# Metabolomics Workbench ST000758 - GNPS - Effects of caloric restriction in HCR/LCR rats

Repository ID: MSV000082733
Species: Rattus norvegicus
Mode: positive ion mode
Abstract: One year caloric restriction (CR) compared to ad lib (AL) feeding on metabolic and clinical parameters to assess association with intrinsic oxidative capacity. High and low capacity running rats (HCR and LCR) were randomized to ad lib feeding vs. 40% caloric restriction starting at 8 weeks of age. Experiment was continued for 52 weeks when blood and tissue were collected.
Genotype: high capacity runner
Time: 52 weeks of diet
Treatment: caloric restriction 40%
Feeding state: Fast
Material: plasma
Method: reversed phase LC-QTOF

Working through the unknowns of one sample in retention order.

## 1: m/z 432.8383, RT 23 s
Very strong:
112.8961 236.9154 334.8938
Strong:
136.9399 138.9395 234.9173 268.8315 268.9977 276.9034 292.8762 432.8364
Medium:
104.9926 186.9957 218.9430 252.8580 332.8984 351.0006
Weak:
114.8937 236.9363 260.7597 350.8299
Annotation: Reads as inorganic or metal-containing ion. Estimated probability 0.80.

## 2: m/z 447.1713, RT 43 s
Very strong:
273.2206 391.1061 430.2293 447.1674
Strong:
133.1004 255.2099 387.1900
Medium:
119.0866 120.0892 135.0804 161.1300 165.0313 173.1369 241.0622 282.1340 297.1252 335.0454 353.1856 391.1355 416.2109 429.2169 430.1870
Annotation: By mass alone: 119.0866 C9H11+. No confident formula. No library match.

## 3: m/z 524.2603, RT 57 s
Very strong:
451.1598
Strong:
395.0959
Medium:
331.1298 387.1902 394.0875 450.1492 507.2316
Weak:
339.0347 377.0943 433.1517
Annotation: Formula candidates: C25H38N3O9+ (57% of fragment height). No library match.

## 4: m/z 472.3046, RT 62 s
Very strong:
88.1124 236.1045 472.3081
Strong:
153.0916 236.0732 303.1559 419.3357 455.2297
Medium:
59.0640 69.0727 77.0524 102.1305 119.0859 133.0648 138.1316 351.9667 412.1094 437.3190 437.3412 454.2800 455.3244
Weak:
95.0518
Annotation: By mass alone: 119.0859 C9H11+, 88.1124 C5H14N+. Formula candidates: C28H42NO5+ (35% of fragment height). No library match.

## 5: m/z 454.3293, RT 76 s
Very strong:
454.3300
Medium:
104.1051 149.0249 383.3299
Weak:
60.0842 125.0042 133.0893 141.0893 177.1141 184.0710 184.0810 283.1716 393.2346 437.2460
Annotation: C22H49NO6P+; most likely C22H48NO6P as [M+H]+. No structure assigned.

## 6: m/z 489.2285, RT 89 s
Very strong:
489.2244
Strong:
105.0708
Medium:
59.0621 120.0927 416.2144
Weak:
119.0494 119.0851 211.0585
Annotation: By mass alone: 119.0851 C9H11+, 105.0708 C8H9+. No confident formula. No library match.

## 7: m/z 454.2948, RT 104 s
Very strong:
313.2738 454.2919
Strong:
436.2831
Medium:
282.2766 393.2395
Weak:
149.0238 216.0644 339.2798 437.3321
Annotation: A weak lead: LPE 16:0, C21H44NO7P, [M+H]+. Estimated probability 0.60.
Fragment ions: 149.0238: C8H5O3+; 216.0644: C5H15NO6P+; 313.2738: C19H37O3+; 393.2395: C19H38O6P+; 436.2831: C21H43NO6P+; 454.2919: C21H45NO7P+ precursor

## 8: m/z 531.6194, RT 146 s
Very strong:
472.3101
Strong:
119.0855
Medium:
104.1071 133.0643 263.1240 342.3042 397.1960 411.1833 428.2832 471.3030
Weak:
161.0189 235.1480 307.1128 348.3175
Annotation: By mass alone: 119.0855 C9H11+, 104.1071 C5H14NO+. No confident formula. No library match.

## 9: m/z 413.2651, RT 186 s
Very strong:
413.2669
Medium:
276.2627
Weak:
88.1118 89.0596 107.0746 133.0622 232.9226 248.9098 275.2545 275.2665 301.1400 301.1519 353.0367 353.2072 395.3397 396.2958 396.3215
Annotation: The ion is C24H38NaO4+. Another ion of the same compound would help confirm this.

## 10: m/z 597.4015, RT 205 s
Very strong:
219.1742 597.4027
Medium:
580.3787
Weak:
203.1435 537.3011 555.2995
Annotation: Formula candidates: C39H53N2O3+ (74% of fragment height); C34H53N4O5+ (81% of fragment height). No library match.

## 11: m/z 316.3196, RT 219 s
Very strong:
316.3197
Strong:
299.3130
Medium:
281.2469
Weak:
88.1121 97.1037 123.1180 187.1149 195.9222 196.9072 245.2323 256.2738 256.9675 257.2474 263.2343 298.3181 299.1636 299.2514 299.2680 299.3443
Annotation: Ion formula probably C19H42NO2+. This spectrum alone may not be enough to confirm it.

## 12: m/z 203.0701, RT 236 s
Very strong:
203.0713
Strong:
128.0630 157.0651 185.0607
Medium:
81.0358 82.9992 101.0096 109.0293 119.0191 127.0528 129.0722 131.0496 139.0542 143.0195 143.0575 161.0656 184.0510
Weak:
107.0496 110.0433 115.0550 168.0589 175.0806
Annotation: Ion formula probably C12H11O3+. This spectrum alone may not be enough to confirm it. Estimated probability 0.84.
Fragment ions: 107.0496: C7H7O+; 109.0293: C6H5O2+; 115.0550: C9H7+; 128.0630: C10H8+•; 131.0496: C9H7O+; 139.0542: C11H7+; 157.0651: C11H9O+; 185.0607: C12H9O2+; 203.0713: C12H11O3+ precursor

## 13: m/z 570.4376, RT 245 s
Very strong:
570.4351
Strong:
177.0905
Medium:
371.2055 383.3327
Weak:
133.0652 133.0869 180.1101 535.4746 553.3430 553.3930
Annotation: Formula candidates: C32H60NO7+ (58% of fragment height). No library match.

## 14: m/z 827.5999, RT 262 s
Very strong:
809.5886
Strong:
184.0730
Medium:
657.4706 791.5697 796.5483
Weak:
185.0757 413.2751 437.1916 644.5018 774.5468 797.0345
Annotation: Ion formula probably C46H85NO9P+. What was isolated is the M+1 isotope of that ion.

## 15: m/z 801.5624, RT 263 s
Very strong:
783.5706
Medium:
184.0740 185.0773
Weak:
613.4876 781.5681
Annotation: Ion formula probably C44H82O10P+. Another ion of the same compound would help confirm this.
